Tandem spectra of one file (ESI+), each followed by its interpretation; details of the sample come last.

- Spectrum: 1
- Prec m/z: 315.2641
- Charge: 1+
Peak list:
212.201 / 100.0 C13H26NO+
283.096 / 28.9
95.085 / 10.6 C7H11+
161.060 / 9.4
81.070 / 9.2 C6H9+
109.065 / 9.0 C7H9O+
109.101 / 7.8 C8H13+
255.100 / 7.3
149.060 / 7.0 C9H9O2+
72.045 / 6.4 C3H6NO+
212.221 / 6.2
223.076 / 6.2
137.060 / 6.1 C8H9O2+
123.080 / 5.8
67.055 / 5.6 C5H7+
97.065 / 5.3 C6H9O+
97.102 / 4.8 C7H13+
253.142 / 4.7
107.086 / 4.7 C8H11+
71.086 / 4.6 C5H11+
71.050 / 4.5 C4H7O+
195.081 / 4.3
85.065 / 4.2 C5H9O+
93.070 / 4.2 C7H9+
155.143 / 4.1 C10H19O+
289.177 / 4.1
265.087 / 4.0
135.080 / 4.0
119.085 / 3.7
83.049 / 3.6
236.732 / 3.6
79.054 / 3.6
83.085 / 3.5
149.097 / 3.4
125.060 / 3.3
55.055 / 3.3
//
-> Tentatively 2-[3-(decanoylamino)propyl-dimethylazaniumyl]acetate, CCCCCCCCCC(=O)NCCC[N+](C)(C)CC(=O)[O-] (C17H34N2O3, [M+H]+). (p = 0.66). Elutes at 3.7 min.
Chance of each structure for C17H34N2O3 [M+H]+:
  0.66 2-[3-(decanoylamino)propyl-dimethylazaniumyl]acetate, CCCCCCCCCC(=O)NCCC[N+](C)(C)CC(=O)[O-]
  0.34 none of these

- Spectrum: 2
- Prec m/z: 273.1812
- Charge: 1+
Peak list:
103.075 / 100.0 C5H11O2+
75.044 / 52.4 C3H7O2+
181.097 / 46.1
153.066 / 27.5
125.096 / 14.2 C8H13O+
97.101 / 11.2 C7H13+
125.071 / 7.6 C6H9N2O+
99.080 / 6.6 C6H11O+
227.139 / 6.1 C11H19N2O3+
189.112 / 5.0 C9H17O4+
82.065 / 4.9 C5H8N+
183.112 / 4.7 C9H15N2O2+
71.049 / 4.6 C4H7O+
107.085 / 4.4 C8H11+
199.108 / 4.4 C9H15N2O3+
110.060 / 4.1 C6H8NO+
217.144 / 4.0
171.101 / 3.6
67.054 / 3.1
//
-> Best ion formula, uncertain: C13H25N2O4+. (p = 0.56). Elutes at 3.7 min.

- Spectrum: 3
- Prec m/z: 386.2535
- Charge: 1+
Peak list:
351.217 / 100.0 C20H31O5+
333.206 / 60.2 C20H29O4+
125.096 / 46.1 C8H13O+
99.044 / 40.5 C5H7O2+
293.175 / 26.6 C17H25O4+
183.102 / 25.9 C10H15O3+
189.127 / 25.8 C13H17O+
167.107 / 19.0 C10H15O2+
315.195 / 18.0 C20H27O3+
93.070 / 17.1 C7H9+
223.133 / 15.5 C13H19O3+
149.096 / 15.4 C10H13O+
209.117 / 14.5 C12H17O3+
101.060 / 13.6 C5H9O2+
171.117 / 13.0 C13H15+
123.080 / 13.0
107.085 / 12.3 C8H11+
297.185 / 11.2 C20H25O2+
151.112 / 11.0 C10H15O+
177.092 / 10.2 C11H13O2+
135.080 / 10.1 C9H11O+
105.070 / 10.0 C8H9+
125.060 / 9.8 C7H9O2+
275.164 / 9.7 C17H23O3+
207.138 / 9.4 C13H19O2+
95.085 / 9.4 C7H11+
195.101 / 9.4 C11H15O3+
133.100 / 9.3 C10H13+
121.101 / 8.9 C9H13+
71.049 / 8.9 C4H7O+
119.085 / 8.9 C9H11+
351.178 / 8.8
165.090 / 8.3
147.117 / 8.2 C11H15+
145.101 / 7.0 C11H13+
109.101 / 6.7 C8H13+
//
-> Best ion formula, uncertain: C20H36NO6+. (p = 0.85). Elutes at 3.7 min.

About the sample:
Organism or sample type: Homo sapiens
Instrument: Q Exactive
Material: skin swab
Title: Pharm vs Control Skin study
